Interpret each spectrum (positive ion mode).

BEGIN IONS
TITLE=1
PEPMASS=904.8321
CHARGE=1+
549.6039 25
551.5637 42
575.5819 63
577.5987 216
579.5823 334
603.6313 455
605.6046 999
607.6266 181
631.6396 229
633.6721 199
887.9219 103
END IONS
Tentative composition C57H110NO6+. RT 1746 s.

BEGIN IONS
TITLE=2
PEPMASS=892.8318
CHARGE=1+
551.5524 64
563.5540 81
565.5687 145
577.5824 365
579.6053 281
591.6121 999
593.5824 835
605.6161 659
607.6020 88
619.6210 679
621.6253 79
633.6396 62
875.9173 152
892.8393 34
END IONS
Tentative composition C56H110NO6+. A better scan would help confirm this. RT 1752 s.

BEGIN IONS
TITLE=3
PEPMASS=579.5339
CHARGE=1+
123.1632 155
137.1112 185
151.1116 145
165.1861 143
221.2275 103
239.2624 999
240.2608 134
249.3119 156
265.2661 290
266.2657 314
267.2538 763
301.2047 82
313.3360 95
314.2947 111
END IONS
The ion is C37H71O4+. A better scan would help confirm this. RT 1735 s.

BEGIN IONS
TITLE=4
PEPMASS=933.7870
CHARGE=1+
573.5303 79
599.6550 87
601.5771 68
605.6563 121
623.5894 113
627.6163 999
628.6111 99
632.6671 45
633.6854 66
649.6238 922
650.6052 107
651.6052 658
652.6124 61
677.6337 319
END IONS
Tentative composition C59H106NaO6+. A better scan would help confirm this. RT 1719 s.

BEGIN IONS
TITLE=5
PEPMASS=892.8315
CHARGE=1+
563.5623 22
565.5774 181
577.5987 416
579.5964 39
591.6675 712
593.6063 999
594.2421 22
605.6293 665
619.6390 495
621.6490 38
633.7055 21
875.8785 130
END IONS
The ion is C56H110NO6+. A better scan would help confirm this. RT 1743 s.

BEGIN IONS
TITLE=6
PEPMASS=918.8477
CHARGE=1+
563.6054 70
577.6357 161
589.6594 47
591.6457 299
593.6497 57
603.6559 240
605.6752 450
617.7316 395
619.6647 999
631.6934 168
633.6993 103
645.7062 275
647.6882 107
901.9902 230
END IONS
Tentative composition C58H112NO6+. RT 1750 s.

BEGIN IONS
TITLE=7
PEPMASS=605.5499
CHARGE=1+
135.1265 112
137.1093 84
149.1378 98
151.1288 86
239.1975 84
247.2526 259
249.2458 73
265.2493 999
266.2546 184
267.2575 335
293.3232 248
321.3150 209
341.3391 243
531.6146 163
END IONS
Tentative composition C39H73O4+. RT 1730 s.

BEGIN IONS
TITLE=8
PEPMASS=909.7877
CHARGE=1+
571.4938 21
577.5819 36
599.5824 340
600.5840 29
603.6169 44
605.6430 111
625.6271 456
626.5940 47
627.6106 999 C43H79O2+
628.5751 72
631.6430 32
653.6218 312
654.5963 28
655.6356 30
END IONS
Likely formula C57H106O6 ([M+Na]+, ion C57H106NaO6+). Likely class: Glycerolipids. A better scan would help confirm this. RT 1727 s.

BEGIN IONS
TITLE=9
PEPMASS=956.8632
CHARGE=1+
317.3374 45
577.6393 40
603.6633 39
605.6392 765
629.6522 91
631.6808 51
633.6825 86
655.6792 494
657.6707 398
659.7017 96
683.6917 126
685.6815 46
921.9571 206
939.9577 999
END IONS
The ion is C61H114NO6+. RT 1748 s.

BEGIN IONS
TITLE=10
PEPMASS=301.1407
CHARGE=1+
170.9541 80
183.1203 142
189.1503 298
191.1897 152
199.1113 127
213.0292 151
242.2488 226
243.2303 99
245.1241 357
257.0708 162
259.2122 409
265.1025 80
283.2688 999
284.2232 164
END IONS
The ion is C16H22NaO4+. This ion alone may not settle the call. Some main peaks are unassigned, so the spectrum may be mixed. RT 1727 s.

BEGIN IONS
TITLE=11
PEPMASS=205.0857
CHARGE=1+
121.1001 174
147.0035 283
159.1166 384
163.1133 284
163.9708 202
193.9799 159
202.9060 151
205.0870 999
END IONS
Tentative composition C12H13O3+. A better scan would help confirm this. RT 1751 s.

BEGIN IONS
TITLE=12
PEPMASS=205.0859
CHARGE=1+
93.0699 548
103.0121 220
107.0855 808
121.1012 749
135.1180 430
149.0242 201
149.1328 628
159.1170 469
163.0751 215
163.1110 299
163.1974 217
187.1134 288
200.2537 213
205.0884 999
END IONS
The ion is C12H13O3+. A better scan would help confirm this. RT 1763 s.

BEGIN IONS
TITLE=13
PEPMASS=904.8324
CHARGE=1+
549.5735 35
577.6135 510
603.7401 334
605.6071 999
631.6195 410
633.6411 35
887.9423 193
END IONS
The ion is C57H110NO6+. A better scan would help confirm this. RT 1724 s.

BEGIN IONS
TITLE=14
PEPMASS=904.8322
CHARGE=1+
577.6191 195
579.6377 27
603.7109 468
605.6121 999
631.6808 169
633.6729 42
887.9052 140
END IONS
The ion is C57H110NO6+. Likely class: Glycerolipids. A better scan would help confirm this. RT 1734 s.

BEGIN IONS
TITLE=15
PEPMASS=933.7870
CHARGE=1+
339.2900 28 C21H39O3+
341.3062 21 C21H41O3+
605.5520 95 C39H73O4+
606.5549 26
627.5344 140
628.5388 43
629.5519 38 C41H73O4+
649.5185 120 C41H70NaO4+
650.5221 38
651.5336 93
652.5384 31
655.5681 21 C43H75O4+
677.5494 44 C43H74NaO4+
933.7910 999 C59H106NaO6+ precursor
END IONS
Tentative composition C59H106NaO6+. RT 1719 s.

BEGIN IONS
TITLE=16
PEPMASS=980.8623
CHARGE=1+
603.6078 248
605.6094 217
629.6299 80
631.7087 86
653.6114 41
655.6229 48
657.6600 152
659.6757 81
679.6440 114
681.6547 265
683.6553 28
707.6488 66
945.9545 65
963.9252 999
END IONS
Tentative composition C63H114NO6+. Some main peaks are unassigned, so the spectrum may be mixed. RT 1721 s.

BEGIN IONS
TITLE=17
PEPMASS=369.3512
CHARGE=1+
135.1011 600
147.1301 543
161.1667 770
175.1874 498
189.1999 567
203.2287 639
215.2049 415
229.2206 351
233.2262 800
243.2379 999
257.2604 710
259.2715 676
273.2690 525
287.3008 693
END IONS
The ion is C27H45+. A better scan would help confirm this. Some main peaks are unassigned, so the spectrum may be mixed. RT 1747 s.

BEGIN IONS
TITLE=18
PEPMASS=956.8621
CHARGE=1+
547.5945 27
575.6446 118
601.6699 70
603.6679 457
605.6962 32
606.6661 43
629.6925 233
631.6979 216
657.7301 999 C47H93+
659.7159 94
683.7377 31
685.7459 207
922.0309 77
939.9904 611
END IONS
The ion is C61H114NO6+. A better scan would help confirm this. RT 1730 s.

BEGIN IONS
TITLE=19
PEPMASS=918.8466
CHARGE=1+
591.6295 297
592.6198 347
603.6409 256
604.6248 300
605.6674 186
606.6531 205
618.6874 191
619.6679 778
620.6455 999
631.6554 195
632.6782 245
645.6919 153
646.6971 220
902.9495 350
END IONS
The ion is C58H112NO6+. RT 1744 s.

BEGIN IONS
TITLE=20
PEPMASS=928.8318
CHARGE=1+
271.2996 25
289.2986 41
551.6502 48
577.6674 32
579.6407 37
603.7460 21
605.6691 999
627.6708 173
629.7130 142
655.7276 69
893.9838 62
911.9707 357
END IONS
Tentative composition C59H110NO6+. RT 1721 s.

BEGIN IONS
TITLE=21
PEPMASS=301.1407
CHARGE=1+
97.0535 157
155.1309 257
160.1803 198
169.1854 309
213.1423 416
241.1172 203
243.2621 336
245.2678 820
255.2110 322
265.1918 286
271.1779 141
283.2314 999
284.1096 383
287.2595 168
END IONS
Tentative composition C16H22NaO4+. A better scan would help confirm this. RT 1756 s.

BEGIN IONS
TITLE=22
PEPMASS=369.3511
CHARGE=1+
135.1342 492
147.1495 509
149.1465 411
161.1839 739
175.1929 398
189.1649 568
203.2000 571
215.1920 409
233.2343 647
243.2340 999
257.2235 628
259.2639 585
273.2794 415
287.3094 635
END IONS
Tentative composition C27H45+. A better scan would help confirm this. Some main peaks are unassigned, so the spectrum may be mixed. RT 1734 s.

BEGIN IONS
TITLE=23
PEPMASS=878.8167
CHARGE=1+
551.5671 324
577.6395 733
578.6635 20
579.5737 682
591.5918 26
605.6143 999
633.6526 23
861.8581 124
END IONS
Tentative composition C55H108NO6+. RT 1726 s.

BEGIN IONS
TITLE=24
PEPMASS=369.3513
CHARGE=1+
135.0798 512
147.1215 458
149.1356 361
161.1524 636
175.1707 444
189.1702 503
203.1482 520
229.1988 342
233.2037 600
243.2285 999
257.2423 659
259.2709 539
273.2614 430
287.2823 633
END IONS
Tentative composition C27H45+. A better scan would help confirm this. Some main peaks are unassigned, so the spectrum may be mixed. RT 1724 s.

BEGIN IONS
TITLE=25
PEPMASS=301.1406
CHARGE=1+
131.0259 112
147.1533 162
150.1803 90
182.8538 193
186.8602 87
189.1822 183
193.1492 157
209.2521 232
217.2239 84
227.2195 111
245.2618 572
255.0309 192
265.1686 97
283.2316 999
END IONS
Tentative composition C16H22NaO4+. RT 1737 s.

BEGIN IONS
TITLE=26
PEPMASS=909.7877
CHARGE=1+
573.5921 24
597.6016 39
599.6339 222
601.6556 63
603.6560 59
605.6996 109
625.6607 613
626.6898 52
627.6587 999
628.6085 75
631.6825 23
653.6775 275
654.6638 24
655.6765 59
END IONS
The ion is C57H106NaO6+. A better scan would help confirm this. RT 1737 s.

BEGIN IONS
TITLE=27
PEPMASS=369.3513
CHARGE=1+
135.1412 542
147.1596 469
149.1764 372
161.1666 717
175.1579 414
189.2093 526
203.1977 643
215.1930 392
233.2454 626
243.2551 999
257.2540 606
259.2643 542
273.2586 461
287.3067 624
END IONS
The ion is C27H45+. A better scan would help confirm this. Some main peaks are unassigned, so the spectrum may be mixed. RT 1759 s.

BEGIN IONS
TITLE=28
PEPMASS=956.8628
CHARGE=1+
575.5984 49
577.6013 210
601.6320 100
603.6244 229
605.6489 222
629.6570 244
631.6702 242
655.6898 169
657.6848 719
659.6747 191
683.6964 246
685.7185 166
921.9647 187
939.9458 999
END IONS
Tentative composition C61H114NO6+. RT 1739 s.

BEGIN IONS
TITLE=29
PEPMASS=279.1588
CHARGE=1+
149.0235 999 C8H5O3+
154.1060 28
181.2308 26
220.8626 27
271.8823 28
279.1573 172 C16H23O4+ precursor
END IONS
Likely formula C16H22O4 ([M+H]+, ion C16H23O4+). RT 1755 s.
Candidates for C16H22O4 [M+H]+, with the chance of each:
- Dibutyl phthalate, CCCCOC(=O)c1ccccc1C(=O)OCCCC, p=0.27
- Diisobutyl phthalate, CC(C)COC(=O)c1ccccc1C(=O)OCC(C)C, p=0.08
- Octyl hydrogen phthalate, CCCCCCCCOC(=O)c1ccccc1C(=O)O, p=0.07
- other, p=0.58

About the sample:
Species: Homo sapiens
MS platform: LTQ Orbitrap Velos
This injection: material: hepatocarcinoma cell line cells; time: 8 h; treatment: mock infection (no virus); extract: chloroform/methanol lipid phase (MPLEx); method: lipidomics LC-MS/MS positive mode, LTQ Orbitrap Velos
Project: Hepatocarcinoma cell line Lipidome response to Ebola (GNPS)
MassIVE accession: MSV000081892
